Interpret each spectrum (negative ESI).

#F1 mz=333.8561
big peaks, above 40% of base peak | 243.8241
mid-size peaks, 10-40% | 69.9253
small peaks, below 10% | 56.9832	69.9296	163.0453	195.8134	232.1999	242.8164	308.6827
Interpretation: Reads as inorganic or metal-containing ion. Confidence 0.80. tR 38.9 min. CE 21.5.

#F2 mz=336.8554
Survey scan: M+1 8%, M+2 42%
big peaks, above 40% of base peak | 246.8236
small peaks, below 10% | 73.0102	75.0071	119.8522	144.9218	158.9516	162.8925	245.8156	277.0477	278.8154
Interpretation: Reads as inorganic or metal-containing ion. Confidence 0.80. tR 38.9 min. CE 21.5.

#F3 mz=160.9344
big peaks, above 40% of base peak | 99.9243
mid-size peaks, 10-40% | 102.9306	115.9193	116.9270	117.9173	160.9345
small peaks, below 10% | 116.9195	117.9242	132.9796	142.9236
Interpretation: Reads as inorganic or metal-containing ion. Confidence 0.80. The spectrum may be mixed. tR 38.9 min. CE 21.5.

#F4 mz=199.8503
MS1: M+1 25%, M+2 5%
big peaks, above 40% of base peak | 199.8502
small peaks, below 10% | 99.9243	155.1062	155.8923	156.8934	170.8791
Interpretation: Reads as inorganic or metal-containing ion. Confidence 0.80. tR 38.9 min. CE 21.5.

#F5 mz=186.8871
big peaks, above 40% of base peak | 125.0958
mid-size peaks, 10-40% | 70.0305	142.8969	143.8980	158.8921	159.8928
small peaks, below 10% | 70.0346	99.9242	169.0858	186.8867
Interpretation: Reads as inorganic or metal-containing ion. Confidence 0.80. The spectrum may be mixed. tR 38.8 min. CE 21.5.

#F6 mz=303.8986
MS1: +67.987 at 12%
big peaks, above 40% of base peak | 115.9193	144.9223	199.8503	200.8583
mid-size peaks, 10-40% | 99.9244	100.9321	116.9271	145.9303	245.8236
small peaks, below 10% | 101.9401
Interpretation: Reads as inorganic or metal-containing ion. Confidence 0.80. tR 38.9 min. CE 21.5.

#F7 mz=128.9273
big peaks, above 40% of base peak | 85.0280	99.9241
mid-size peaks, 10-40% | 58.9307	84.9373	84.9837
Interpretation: Reads as inorganic or metal-containing ion. Confidence 0.80. The spectrum may be mixed. tR 38.8 min. CE 21.5.

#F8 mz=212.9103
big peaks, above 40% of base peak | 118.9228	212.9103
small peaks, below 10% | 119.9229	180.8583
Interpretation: Reads as inorganic or metal-containing ion. Confidence 0.80. tR 38.9 min. CE 21.5.

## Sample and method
Species: Solanum lycopersicum
Instrument: Thermo Q Exactive Plus Orbitrap
Study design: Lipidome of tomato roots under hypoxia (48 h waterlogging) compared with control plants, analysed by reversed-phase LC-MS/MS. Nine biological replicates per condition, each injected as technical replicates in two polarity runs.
Sample metadata: treatment: hypoxia (48 h waterlogging); extract: isopropanol/chloroform/methanol lipid extraction; material: roots; strain: Moneymaker; method: C30 reversed phase, negative mode
Project: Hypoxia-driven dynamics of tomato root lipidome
